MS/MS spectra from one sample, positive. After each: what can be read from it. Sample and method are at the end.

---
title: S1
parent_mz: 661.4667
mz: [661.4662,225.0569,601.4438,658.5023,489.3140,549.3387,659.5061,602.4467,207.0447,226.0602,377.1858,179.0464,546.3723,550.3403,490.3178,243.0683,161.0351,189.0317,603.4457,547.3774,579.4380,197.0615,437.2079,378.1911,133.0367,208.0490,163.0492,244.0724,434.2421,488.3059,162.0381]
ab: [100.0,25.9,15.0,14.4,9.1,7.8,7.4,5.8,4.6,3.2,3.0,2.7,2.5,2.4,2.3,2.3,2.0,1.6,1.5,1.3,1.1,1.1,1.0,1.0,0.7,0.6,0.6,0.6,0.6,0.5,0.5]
Tentative composition C37H66NaO8+. RT = 10.2 min

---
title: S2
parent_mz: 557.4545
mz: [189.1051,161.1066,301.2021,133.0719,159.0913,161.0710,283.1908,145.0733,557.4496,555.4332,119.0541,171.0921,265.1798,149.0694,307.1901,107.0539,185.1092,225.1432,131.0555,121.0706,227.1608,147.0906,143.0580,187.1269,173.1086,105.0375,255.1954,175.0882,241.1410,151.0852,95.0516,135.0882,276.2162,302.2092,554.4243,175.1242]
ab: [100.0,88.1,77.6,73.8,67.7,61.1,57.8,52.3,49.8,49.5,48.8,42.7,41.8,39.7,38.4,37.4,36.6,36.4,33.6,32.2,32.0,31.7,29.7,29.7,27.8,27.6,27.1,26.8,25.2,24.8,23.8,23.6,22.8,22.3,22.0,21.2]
By mass alone: 171.0921 C11H11N2+, 159.0913 C10H11N2+. Possible markers: 159.0913 (tryptophan immonium). RT = 10.2 min

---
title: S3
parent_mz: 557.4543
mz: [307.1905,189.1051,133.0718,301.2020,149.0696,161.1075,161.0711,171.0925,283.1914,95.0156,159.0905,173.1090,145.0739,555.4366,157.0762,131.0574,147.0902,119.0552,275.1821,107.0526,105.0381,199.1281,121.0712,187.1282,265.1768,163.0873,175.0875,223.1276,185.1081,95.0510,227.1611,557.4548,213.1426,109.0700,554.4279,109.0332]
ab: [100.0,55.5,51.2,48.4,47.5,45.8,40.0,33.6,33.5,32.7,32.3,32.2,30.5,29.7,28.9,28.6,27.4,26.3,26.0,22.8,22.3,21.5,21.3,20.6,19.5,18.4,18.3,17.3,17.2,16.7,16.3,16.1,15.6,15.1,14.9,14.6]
By mass alone: 161.1075 C10H13N2+, 157.0762 C10H9N2+. RT = 10.2 min

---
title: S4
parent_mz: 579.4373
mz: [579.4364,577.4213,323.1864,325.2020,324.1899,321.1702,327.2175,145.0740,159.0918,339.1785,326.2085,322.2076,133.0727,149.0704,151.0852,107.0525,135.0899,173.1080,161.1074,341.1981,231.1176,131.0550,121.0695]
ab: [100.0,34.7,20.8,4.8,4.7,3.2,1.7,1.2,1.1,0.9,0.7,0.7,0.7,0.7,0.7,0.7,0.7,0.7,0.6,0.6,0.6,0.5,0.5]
Ranked ion formulas (unconfirmed): C33H59N2O6+, score 0.47. RT = 10.3 min

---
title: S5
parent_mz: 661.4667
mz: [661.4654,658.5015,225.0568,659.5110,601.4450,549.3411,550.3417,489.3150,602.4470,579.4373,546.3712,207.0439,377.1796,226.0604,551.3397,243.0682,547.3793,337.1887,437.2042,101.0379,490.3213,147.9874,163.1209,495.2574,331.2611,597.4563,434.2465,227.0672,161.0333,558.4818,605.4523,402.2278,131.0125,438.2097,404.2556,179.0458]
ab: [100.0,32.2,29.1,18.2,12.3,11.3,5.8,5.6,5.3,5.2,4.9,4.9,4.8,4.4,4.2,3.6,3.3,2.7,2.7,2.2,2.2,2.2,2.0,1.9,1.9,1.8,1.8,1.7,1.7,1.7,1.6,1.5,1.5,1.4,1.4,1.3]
Tentative composition C37H66NaO8+. RT = 10.3 min

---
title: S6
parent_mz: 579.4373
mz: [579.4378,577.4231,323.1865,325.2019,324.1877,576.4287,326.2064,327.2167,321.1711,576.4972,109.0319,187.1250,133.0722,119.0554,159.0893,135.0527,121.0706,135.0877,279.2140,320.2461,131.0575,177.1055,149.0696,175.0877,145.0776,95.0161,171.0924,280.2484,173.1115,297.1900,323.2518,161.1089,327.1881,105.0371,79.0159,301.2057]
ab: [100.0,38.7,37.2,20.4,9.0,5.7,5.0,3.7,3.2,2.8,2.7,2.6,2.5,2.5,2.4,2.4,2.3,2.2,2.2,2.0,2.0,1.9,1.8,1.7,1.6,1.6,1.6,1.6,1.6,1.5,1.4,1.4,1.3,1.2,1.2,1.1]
Ranked ion formulas (unconfirmed): C33H59N2O6+, score 0.24. RT = 10.4 min

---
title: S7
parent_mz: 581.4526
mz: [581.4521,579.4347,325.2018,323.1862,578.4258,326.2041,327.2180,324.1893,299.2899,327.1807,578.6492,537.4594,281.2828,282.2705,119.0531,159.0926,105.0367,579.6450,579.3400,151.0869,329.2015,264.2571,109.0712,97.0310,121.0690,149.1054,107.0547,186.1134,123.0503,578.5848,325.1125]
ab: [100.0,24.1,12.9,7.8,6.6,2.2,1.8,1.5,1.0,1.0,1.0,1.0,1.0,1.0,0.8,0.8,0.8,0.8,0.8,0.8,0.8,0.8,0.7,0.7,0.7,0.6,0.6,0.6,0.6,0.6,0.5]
Ranked ion formulas (unconfirmed): C33H61N2O6+, score 0.18. RT = 10.5 min

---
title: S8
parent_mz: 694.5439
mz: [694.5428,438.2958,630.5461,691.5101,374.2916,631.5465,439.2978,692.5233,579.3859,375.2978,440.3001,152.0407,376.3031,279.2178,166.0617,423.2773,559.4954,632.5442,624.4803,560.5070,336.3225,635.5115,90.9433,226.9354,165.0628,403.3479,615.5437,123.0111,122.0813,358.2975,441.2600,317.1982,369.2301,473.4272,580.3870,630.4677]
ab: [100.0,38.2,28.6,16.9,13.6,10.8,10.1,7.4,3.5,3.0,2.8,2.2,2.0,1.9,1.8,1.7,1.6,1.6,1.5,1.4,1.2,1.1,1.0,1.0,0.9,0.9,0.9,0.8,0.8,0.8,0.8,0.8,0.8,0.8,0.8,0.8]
Likely inorganic or metal-containing ion. This scan alone may not settle the call. RT = 10.6 min

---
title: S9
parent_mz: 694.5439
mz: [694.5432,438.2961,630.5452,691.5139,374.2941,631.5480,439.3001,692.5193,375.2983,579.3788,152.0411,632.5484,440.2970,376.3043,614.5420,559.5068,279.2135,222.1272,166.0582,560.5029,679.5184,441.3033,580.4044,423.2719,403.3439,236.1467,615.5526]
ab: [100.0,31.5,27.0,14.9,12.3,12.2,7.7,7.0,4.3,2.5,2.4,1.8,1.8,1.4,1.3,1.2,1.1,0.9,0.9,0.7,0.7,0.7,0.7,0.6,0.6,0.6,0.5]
Likely inorganic or metal-containing ion. This scan alone may not settle the call. RT = 10.7 min

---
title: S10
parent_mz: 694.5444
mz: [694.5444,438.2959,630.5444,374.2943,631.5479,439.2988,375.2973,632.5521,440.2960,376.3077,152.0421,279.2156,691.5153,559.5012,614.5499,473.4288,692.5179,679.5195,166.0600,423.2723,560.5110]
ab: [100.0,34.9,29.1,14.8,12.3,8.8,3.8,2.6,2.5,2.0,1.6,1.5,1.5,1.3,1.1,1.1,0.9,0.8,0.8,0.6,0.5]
Likely inorganic or metal-containing ion. This scan alone may not settle the call. RT = 10.7 min

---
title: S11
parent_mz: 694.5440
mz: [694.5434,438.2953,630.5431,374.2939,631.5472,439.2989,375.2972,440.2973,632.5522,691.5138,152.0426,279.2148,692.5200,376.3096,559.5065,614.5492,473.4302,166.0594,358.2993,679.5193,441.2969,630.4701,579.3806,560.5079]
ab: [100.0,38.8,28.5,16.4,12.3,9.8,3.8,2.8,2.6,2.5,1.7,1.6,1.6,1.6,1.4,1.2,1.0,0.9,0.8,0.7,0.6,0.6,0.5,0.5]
Likely inorganic or metal-containing ion. This scan alone may not settle the call. RT = 10.7 min

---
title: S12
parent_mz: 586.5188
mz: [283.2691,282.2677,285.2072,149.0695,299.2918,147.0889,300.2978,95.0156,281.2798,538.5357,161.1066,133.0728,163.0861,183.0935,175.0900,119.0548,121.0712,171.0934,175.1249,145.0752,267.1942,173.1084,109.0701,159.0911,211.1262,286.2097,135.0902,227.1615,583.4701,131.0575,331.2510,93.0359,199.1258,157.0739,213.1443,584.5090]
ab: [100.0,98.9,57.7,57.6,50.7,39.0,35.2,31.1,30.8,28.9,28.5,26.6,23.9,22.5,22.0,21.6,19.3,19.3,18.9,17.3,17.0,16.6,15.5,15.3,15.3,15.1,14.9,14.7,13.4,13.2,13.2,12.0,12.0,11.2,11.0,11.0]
By mass alone: 159.0911 C10H11N2+. Possible markers: 159.0911 (tryptophan immonium). RT = 11.1 min

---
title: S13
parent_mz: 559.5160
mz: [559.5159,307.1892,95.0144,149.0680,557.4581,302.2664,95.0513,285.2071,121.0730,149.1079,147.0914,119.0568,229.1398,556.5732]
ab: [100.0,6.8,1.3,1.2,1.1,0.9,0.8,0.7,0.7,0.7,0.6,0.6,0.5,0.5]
By mass alone: 149.1079 C9H13N2+, 147.0914 C9H11N2+. RT = 11.2 min

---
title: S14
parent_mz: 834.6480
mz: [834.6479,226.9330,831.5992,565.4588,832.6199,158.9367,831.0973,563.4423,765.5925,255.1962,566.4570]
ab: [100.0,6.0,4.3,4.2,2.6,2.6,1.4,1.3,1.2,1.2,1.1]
Tentative composition C47H89NNaO9+. This ion alone may not settle the call. RT = 11.3 min

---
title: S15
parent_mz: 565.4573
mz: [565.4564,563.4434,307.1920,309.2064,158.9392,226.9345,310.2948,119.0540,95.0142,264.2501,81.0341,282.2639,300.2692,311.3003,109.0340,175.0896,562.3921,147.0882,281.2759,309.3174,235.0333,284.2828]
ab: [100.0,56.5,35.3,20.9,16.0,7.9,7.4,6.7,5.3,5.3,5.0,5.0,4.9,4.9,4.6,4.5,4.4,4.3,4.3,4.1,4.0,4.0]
By mass alone: 81.0341 C5H5O+. Ranked ion formulas (unconfirmed): C33H61N2O5+, score 0.09. RT = 11.4 min

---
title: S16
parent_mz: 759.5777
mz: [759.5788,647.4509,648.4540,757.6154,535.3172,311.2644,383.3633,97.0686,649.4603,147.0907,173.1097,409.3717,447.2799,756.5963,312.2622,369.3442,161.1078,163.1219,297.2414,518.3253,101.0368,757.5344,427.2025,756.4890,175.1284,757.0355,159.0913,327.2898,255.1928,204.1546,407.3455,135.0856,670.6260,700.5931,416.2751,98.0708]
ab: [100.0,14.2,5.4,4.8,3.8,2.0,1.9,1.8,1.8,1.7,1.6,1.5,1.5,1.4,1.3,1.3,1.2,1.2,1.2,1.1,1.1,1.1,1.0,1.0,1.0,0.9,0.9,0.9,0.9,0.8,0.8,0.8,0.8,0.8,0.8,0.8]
By mass alone: 161.1078 C10H13N2+, 159.0913 C10H11N2+. RT = 12.0 min

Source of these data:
Organism: Sarcophyton glaucum
Mass spectrometer: maXis
Sample: method: C18 reverse phase, ESI positive, maXis; material: soft coral crude extract; strain: S. glaucum clade F; extract: dichloromethane-methanol (1:1); setting: Turtle Cove; latitude and longitude as deposited: 7.08 N, 134.26 E
Dataset: Sarcophyton coral samples from Palau
